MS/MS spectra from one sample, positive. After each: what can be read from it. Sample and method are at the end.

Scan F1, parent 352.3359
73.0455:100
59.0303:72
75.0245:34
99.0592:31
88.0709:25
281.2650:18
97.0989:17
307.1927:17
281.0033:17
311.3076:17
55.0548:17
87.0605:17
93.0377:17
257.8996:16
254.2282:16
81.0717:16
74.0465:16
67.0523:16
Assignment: Fragments with one fitting formula: 55.0548 C4H7+. No confident formula. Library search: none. Observed at 22.0 min.

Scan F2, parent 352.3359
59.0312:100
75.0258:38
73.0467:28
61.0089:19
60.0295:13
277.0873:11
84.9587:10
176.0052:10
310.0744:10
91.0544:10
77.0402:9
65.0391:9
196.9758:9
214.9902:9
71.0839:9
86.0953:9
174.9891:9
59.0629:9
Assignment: Fragments with one fitting formula: 91.0544 C7H7+, 86.0953 C5H12N+, 71.0839 C5H11+, 65.0391 C5H5+. No confident formula. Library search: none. Observed at 22.0 min.

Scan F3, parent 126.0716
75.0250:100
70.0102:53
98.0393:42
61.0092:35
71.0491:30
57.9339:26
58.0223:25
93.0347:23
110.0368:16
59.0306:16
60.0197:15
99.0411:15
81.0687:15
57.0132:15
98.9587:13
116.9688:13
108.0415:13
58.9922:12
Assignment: Reads as inorganic or metal-containing ion. This scan alone may not settle the call. (p = 0.52). Observed at 22.0 min.

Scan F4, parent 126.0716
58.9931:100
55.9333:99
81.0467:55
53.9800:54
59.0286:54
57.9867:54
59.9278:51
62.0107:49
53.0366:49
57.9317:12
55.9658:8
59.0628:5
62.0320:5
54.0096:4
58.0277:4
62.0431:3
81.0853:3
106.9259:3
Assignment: Reads as inorganic or metal-containing ion. This scan alone may not settle the call. (p = 0.65). Observed at 22.0 min.

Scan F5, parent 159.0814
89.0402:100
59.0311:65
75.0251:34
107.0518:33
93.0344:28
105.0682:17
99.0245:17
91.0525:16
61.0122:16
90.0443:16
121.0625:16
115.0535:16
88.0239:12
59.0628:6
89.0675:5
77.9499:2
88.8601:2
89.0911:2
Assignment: Fragments with one fitting formula: 115.0535 C9H7+. No confident formula. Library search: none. Observed at 22.1 min.

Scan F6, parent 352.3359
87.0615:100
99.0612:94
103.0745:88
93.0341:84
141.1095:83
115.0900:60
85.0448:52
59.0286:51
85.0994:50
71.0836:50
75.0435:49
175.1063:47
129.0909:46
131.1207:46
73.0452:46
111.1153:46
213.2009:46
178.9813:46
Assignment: Fragments with one fitting formula: 129.0909 C7H13O2+, 111.1153 C8H15+, 75.0435 C3H7O2+. No confident formula. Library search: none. Observed at 22.1 min.

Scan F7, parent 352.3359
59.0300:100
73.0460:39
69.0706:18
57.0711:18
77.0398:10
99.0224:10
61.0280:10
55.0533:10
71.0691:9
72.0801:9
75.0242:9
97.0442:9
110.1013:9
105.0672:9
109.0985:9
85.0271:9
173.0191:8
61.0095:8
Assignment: Fragments with one fitting formula: 85.0271 C4H5O2+, 72.0801 C4H10N+, 61.0280 C2H5O2+, 55.0533 C4H7+. No confident formula. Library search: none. Observed at 22.1 min.

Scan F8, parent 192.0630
121.0272:100 = C7H5O2+ loss of C3H5NO
120.0430:41 = C7H6NO+ loss of C3H4O2
162.0541:34 = C9H8NO2+ loss of CH2O
105.0678:20
122.0298:16
122.0596:12 = C7H8NO+ loss of C3H2O2
134.0597:11 = C8H8NO+ loss of C2H2O2
192.0611:11
79.0513:10
147.1108:10
108.0518:10
149.0566:10
103.0548:10
100.9712:10
95.0468:10
71.9491:10
58.9591:10
127.8914:10
Assignment: Best ion formula, uncertain: C10H10NO3+. This scan alone may not settle the call. (p = 0.76). Observed at 22.1 min.

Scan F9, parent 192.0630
65.0381:100 = C5H5+
77.0388:31 = C6H5+
107.0480:23 = C7H7O+ loss of C3H3NO2
121.0259:20
120.0385:11
105.0676:11
63.0058:10
178.9980:10
134.0282:10
118.0373:10
79.0127:8
65.0610:7
65.0721:5
77.0757:3
Assignment: Best ion formula, uncertain: C10H10NO3+. This scan alone may not settle the call. (p = 0.76). Observed at 22.1 min.

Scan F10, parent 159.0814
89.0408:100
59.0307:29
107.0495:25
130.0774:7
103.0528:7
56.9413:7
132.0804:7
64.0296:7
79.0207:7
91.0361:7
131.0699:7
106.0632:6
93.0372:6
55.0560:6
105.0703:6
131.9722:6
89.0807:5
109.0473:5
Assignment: No confident formula. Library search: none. Observed at 22.1 min.

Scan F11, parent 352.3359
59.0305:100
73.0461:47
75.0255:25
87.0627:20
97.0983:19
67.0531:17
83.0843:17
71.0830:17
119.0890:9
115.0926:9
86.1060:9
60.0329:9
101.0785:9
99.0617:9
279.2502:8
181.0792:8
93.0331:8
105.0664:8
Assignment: Fragments with one fitting formula: 93.0331 C6H5O+, 83.0843 C6H11+, 67.0531 C5H7+. No confident formula. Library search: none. Observed at 22.1 min.

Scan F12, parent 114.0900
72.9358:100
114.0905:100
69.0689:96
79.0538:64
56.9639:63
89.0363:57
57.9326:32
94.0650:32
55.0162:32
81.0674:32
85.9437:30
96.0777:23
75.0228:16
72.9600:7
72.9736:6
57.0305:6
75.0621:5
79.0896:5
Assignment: The ion is C6H12NO+. This scan alone may not settle the call. Some main peaks are unassigned, so the spectrum may be mixed. Observed at 22.2 min.

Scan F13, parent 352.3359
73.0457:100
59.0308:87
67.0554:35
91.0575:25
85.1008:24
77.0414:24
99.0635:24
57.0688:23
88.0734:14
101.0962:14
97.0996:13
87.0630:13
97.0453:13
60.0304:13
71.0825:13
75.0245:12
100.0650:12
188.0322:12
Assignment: Fragments with one fitting formula: 101.0962 C6H13O+, 97.0996 C7H13+, 85.1008 C6H13+, 57.0688 C4H9+. No confident formula. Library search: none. Observed at 22.2 min.

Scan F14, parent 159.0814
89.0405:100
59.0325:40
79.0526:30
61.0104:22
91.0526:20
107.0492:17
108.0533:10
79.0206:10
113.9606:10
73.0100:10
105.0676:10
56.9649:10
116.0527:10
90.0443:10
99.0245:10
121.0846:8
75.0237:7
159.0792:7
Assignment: Fragments with one fitting formula: 107.0492 C7H7O+. No confident formula. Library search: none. Observed at 22.2 min.

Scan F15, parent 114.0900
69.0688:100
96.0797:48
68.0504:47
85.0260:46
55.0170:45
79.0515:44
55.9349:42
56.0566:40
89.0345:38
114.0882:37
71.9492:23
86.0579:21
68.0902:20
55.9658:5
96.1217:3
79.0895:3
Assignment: C6H12NO+; most likely C6H11NO as [M+H]+. No structure assigned. Observed at 22.2 min.

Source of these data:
Organism or sample type: Brachypodium distachyon
Instrument: 6520 Quadrupole Time-of-Flight LC/MS
Preparation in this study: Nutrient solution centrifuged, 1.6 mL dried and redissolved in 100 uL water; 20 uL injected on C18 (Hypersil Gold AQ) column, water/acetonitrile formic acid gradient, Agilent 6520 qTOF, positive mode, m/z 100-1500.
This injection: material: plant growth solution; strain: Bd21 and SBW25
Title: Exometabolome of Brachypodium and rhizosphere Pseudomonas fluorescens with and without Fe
